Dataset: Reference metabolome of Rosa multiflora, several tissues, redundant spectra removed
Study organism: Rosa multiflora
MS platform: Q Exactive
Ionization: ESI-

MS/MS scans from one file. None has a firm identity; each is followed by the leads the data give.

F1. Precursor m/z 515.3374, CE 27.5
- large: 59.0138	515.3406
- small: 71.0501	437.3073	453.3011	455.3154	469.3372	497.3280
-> Ion formula probably C31H47O6-.
Fragment ions: 515.3406: C31H47O6- (precursor); 497.3280: C31H45O5-; 59.0138: C2H3O2-

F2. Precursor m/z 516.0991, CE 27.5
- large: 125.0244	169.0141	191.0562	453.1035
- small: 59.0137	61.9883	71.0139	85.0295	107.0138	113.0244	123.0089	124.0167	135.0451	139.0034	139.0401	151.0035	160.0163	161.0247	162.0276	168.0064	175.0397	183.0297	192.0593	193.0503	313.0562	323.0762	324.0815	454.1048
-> Ion formula probably C20H22NO15-.
Fragment ions: 313.0562: C13H13O9-; 193.0503: C10H9O4-; 191.0562: C7H11O6-; 175.0397: C10H7O3-; 169.0141: C7H5O5-; 161.0247: C9H5O3-; 139.0401: C7H7O3-; 125.0244: C6H5O3-; 124.0167: C6H4O3-•; 85.0295: C4H5O2-; 59.0137: C2H3O2-

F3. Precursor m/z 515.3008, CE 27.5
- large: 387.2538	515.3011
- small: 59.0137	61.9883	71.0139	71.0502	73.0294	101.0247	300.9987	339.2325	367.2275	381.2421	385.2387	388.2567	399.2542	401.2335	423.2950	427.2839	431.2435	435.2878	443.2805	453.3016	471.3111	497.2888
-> Ion formula probably C30H43O7-.
Fragment ions: 515.3011: C30H43O7- (precursor); 471.3111: C29H43O5-; 453.3016: C29H41O4-; 443.2805: C27H39O5-; 401.2335: C24H33O5-; 399.2542: C25H35O4-; 387.2538: C24H35O4-; 367.2275: C24H31O3-; 71.0502: C4H7O-; 59.0137: C2H3O2-

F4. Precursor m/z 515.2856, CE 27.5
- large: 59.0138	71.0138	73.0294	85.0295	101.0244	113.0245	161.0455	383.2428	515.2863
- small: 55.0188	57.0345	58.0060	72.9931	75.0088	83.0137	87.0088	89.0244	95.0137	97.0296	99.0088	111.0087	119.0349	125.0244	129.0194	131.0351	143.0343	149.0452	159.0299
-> Ion C26H43O10-, likely [M-H]- of C26H44O10; structure open.
Chance of each structure for C26H44O10 [M-H]-: CC1CCC(C(C)(C)OC2OC(COC3OCC(O)C(O)C3O)C(O)C(O)C2O)CC2=C1CCC2C, p=10%; something else, p=90%
Fragment ions: 515.2863: C26H43O10- (precursor); 161.0455: C6H9O5-; 159.0299: C6H7O5-; 143.0343: C6H7O4-; 119.0349: C4H7O4-; 113.0245: C5H5O3-; 101.0244: C4H5O3-; 99.0088: C4H3O3-; 95.0137: C5H3O2-; 89.0244: C3H5O3-; 85.0295: C4H5O2-; 83.0137: C4H3O2-; 73.0294: C3H5O2-; 71.0138: C3H3O2-; 59.0138: C2H3O2-; 57.0345: C3H5O-; 55.0188: C3H3O-

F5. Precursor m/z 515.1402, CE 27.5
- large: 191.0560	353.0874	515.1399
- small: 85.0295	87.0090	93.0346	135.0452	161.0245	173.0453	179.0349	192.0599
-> Tentatively O=C(C=Cc1ccc(OC2OC(CO)C(O)C(O)C2O)c(O)c1)OC1CC(O)(C(=O)O)CC(O)C1O or a related isomer (C22H28O14, [M-H]-).
Chance of each structure for C22H28O14 [M-H]-: O=C(C=Cc1ccc(OC2OC(CO)C(O)C(O)C2O)c(O)c1)OC1CC(O)(C(=O)O)CC(O)C1O, p=34%; 4-O-(4-O-glucopyranosylcaffeoyl)quinic acid, O=C(C=Cc1ccc(OC2OC(CO)C(O)C(O)C2O)c(O)c1)OC1C(O)CC(O)(C(=O)O)CC1O, p=4%; something else, p=62%
Fragment ions: 515.1399: C22H27O14- (precursor); 353.0874: C16H17O9-; 191.0560: C7H11O6-; 179.0349: C9H7O4-; 173.0453: C7H9O5-; 135.0452: C8H7O2-; 93.0346: C6H5O-; 85.0295: C4H5O2-

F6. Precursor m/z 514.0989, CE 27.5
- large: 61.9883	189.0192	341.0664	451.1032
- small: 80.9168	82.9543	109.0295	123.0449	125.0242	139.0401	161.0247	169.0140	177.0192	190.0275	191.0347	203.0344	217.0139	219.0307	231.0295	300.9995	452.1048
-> Ion formula probably C24H20NO12-.
Fragment ions: 341.0664: C18H13O7-; 231.0295: C12H7O5-; 219.0307: C11H7O5-; 191.0347: C10H7O4-; 177.0192: C9H5O4-; 161.0247: C9H5O3-; 109.0295: C6H5O2-

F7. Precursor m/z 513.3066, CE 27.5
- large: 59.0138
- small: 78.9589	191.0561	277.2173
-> Ion formula probably C27H45O9-.
Fragment ions: 277.2173: C18H29O2-; 191.0561: C7H11O6-; 59.0138: C2H3O2-

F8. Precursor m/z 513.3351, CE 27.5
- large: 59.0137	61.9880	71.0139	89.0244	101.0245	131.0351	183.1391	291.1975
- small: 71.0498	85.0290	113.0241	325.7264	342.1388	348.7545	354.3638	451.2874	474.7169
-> Fragments with one fitting formula: 131.0351 C5H7O4-, 113.0241 C5H5O3-, 101.0245 C4H5O3-, 89.0244 C3H5O3-, 71.0139 C3H3O2-, 59.0137 C2H3O2-. Possible markers: 89.0244 (lactate). Candidate ion formulas, none certain: C30H45N2O5- (70% of fragment height).

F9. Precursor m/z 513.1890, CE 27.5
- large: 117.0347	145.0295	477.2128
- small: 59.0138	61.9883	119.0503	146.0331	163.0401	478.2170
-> Ion formula probably C25H34ClO9-.
Chance of each structure for C25H34O9 [M+Cl]-: C=CC(C)(CCC=C(C)CO)OC1OC(CO)C(OC(=O)C=Cc2ccc(O)cc2)C(O)C1O, p=8%; CC1(C)C2CCC(O)(COC3OC(CO)C(O)C(OC(=O)C=Cc4ccc(O)cc4)C3O)C1C2 (in silico), p=3%; something else, p=89%
Fragment ions: 477.2128: C25H33O9-; 163.0401: C9H7O3-; 145.0295: C9H5O2-; 119.0503: C8H7O-; 117.0347: C8H5O-; 59.0138: C2H3O2-

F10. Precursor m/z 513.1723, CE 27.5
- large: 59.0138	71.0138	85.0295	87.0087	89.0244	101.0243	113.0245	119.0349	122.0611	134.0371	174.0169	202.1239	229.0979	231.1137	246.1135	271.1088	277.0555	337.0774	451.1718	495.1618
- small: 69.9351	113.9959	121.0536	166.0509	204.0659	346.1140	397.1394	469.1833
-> Precursor loses H2O to 495.1618, CO2 to 469.1833. Candidate ion formulas, none certain: C22H29N2O12- (96% of fragment height). Top candidate: [M-H]- of C22H30N2O12. Under C22H29N2O12-: main product ions: 495.1618 C22H27N2O11-, 469.1833 C21H29N2O10-, 451.1718 C21H27N2O9-, 346.1140 C14H20NO9-, 337.0774 C12H17O11-, 271.1088 C15H15N2O3-, 246.1135 C14H16NO3-, 231.1137 C13H15N2O2-, 229.0979 C13H13N2O2-, 202.1239 C13H16NO-, 166.0509 C8H8NO3-, 122.0611 C7H8NO-, 119.0349 C4H7O4-, 113.0245 C5H5O3-, 101.0243 C4H5O3-, 89.0244 C3H5O3-, 87.0087 C3H3O3-, 85.0295 C4H5O2-, 71.0138 C3H3O2-, 59.0138 C2H3O2-.

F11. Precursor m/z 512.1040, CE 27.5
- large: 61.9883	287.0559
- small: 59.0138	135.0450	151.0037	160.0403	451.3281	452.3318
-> Candidate ion formulas, none certain: C21H22NO14- (85% of fragment height). Under C21H22NO14-: assigned ions: 287.0559 C15H11O6-, 135.0450 C8H7O2-, 59.0138 C2H3O2-.

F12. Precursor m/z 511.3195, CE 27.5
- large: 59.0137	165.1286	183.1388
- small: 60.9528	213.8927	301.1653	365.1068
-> Candidate ion formulas, none certain: C28H48O6P- (72% of fragment height). Top candidate: [M-H]- of C28H49O6P. Under C28H48O6P-: fragments: 183.1388 C11H19O2-, 165.1286 C11H17O-, 59.0137 C2H3O2-.

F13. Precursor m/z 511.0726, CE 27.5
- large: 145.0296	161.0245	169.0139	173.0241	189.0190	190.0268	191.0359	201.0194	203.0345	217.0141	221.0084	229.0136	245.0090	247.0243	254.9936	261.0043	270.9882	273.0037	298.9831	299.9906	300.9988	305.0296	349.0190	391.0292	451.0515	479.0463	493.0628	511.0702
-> Precursor loses H2O to 493.0628, CH4O to 479.0463, C2H4O2 to 451.0515, C6H10O5 to 349.0190.

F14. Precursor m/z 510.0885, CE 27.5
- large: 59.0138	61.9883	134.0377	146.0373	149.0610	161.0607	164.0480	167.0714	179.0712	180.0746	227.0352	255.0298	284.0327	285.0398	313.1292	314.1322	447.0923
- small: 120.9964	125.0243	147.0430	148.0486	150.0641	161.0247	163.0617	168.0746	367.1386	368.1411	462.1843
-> Fragments with one fitting formula: 163.0617 C6H11O5-, 125.0243 C6H5O3-, 59.0138 C2H3O2-.

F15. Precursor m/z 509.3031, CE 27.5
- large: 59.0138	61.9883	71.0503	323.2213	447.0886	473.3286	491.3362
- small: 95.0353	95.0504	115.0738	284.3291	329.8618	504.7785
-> Fragments with one fitting formula: 95.0504 C6H7O-, 71.0503 C4H7O-, 59.0138 C2H3O2-.
